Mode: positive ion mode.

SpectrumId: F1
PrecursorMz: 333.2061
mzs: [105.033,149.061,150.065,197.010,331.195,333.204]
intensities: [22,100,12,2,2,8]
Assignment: Ion formula probably C18H30NaO4+. This ion alone may not settle the call. tR 391 s.
Annotated peaks: 333.204 C18H30NaO4+ precursor; 149.061 C9H9O2+

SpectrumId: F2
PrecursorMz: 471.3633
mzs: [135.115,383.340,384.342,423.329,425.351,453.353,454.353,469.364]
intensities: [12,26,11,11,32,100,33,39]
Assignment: Ion formula probably C29H47N2O3+. This scan alone may not settle the call. tR 471 s.
Annotated peaks: 453.353 C29H45N2O2+ (H2O lost); 425.351 C28H45N2O+ (CH2O2 lost); 135.115 C10H15+

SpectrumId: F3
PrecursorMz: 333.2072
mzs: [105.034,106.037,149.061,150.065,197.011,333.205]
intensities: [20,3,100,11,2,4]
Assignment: Ion formula probably C18H30NaO4+. This ion alone may not settle the call. tR 390 s.
Annotated peaks: 333.205 C18H30NaO4+ precursor; 149.061 C9H9O2+; 105.034 C7H5O+

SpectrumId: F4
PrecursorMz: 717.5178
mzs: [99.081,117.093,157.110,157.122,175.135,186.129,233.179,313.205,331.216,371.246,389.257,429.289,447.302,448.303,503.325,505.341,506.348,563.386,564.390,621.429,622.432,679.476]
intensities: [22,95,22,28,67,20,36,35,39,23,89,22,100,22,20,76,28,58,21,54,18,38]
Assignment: Fragments with one fitting formula: 117.093 C6H13O2+. tR 551 s.

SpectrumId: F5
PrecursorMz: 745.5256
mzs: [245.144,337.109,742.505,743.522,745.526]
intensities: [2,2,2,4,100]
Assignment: Ion formula probably C38H79KN2O7P+. This ion alone may not settle the call. tR 507 s.

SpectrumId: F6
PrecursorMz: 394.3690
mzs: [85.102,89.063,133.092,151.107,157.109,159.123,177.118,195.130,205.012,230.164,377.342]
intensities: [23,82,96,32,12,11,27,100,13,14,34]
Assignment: Losses from the precursor: NH3 to 377.342. Fragments with one fitting formula: 85.102 C6H13+. tR 451 s.

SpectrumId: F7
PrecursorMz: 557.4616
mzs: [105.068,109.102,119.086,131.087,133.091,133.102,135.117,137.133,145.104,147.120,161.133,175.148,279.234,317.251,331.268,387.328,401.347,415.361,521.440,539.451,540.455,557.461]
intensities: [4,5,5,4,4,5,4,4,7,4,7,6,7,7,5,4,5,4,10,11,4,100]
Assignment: Ion formula probably C36H61O4+. tR 394 s.
Annotated peaks: 557.461 C36H61O4+ precursor; 539.451 C36H59O3+ (H2O lost); 521.440 C36H57O2+ (2 H2O lost); 415.361 C28H47O2+; 387.328 C26H43O2+; 331.268 C22H35O2+; 317.251 C21H33O2+; 279.234 C18H31O2+; 175.148 C13H19+; 161.133 C12H17+; 137.133 C10H17+; 135.117 C10H15+; 133.102 C10H13+; 131.087 C10H11+; 119.086 C9H11+; 109.102 C8H13+; 105.068 C8H9+

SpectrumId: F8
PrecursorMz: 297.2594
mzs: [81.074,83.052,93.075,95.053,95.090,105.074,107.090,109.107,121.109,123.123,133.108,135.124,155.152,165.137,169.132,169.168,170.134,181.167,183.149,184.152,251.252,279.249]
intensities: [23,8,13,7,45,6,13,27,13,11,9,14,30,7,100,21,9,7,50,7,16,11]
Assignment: Losses from the precursor: H2O to 279.249, CH2O2 to 251.252. tR 421 s.

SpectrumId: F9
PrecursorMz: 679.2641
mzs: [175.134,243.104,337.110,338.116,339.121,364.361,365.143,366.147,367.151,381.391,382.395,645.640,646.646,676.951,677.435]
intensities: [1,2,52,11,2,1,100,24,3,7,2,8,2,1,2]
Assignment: Ranked ion formulas (unconfirmed): C33H43O15+ (score 0.28, explains 72%). tR 551 s.

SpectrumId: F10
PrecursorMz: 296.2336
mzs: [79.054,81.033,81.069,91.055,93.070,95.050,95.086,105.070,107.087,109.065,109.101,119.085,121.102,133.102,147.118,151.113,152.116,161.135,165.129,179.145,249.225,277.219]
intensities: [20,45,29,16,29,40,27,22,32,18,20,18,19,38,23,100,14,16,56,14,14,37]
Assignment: A weak lead: FA 18:3;O, C18H30O3, [M+H]+. What was isolated is the M+1 isotope of that ion. tR 405 s.

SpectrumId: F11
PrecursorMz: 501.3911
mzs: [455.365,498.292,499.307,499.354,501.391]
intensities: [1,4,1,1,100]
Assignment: Ion formula probably C30H54NaO4+. This ion alone may not settle the call. tR 489 s.

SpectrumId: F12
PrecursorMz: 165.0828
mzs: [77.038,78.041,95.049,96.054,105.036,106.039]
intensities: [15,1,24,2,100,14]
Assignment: Ion formula probably C10H11O2+. What was isolated is the M+2 isotope of that ion. tR 411 s.

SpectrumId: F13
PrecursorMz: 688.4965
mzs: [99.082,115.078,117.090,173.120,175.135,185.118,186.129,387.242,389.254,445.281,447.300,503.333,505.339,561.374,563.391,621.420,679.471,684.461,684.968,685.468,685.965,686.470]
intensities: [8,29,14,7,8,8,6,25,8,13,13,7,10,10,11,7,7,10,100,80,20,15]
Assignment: Ion formula probably C37H70NO10+. This ion alone may not settle the call. Much of the strong signal is not assigned to this ion. tR 548 s.

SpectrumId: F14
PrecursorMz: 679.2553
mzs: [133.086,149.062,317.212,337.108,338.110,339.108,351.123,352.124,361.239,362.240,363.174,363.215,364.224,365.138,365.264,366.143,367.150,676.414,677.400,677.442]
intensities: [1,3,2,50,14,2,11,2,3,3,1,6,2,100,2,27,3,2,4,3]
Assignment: Ion formula probably C38H40NaO10+. This ion alone may not settle the call. tR 389 s.

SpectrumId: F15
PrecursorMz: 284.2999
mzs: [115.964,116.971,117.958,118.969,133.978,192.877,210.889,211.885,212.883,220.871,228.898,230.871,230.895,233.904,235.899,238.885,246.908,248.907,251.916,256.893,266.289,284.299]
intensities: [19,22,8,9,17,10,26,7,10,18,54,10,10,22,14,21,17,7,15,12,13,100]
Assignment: Likely inorganic or metal-containing ion. tR 554 s.

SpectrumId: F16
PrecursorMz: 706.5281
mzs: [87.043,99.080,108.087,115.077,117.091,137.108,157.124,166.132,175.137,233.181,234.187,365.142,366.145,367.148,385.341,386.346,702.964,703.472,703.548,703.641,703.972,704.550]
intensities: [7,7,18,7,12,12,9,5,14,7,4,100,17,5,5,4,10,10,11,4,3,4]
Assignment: Fragments with one fitting formula: 137.108 C8H13N2+, 115.077 C6H11O2+, 87.043 C4H7O2+. tR 548 s.

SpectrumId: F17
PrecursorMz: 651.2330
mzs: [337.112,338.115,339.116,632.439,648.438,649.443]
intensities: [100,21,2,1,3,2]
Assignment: Ranked ion formulas (unconfirmed): C31H39O15+ (score 0.16, explains 80%). tR 537 s.

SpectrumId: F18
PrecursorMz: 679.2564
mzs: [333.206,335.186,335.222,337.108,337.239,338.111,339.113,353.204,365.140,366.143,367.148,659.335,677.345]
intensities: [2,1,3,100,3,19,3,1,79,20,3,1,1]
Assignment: Ion formula probably C38H40NaO10+. This ion alone may not settle the call. tR 391 s.

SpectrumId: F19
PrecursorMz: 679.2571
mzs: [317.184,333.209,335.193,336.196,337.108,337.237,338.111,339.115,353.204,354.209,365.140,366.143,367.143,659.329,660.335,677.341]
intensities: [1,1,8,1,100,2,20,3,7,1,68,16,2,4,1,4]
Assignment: Ion formula probably C38H40NaO10+. This ion alone may not settle the call. tR 392 s.

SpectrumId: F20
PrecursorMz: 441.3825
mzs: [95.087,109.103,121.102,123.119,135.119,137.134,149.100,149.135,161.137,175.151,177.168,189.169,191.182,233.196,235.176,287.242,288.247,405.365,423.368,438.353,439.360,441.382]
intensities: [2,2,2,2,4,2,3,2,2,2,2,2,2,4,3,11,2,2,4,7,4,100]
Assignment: Fragments with one fitting formula: 137.134 C10H17+, 135.119 C10H15+, 123.119 C9H15+, 121.102 C9H13+, 95.087 C7H11+. tR 533 s.

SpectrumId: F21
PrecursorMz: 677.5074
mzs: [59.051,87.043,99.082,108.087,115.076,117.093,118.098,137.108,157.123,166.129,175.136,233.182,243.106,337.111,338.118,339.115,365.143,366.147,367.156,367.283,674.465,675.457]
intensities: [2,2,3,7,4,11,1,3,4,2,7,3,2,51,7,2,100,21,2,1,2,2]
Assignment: Ion formula probably C37H70N2NaO7+. This scan alone may not settle the call. tR 538 s.

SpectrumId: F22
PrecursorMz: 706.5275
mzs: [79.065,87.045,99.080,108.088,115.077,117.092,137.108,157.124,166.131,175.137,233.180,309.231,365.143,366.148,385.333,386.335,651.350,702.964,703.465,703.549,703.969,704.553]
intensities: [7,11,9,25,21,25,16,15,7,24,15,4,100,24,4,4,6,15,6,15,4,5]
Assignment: Fragments with one fitting formula: 137.108 C8H13N2+, 87.045 C4H7O2+. tR 549 s.

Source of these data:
Species: Homo sapiens
Mass spectrometer: maXis
Preparation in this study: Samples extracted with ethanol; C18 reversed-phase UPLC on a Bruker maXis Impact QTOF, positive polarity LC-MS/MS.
Material: skin swab
Method: C18 RP-UPLC maXis Impact positive mode
Clinical group: healthy late preterm infant
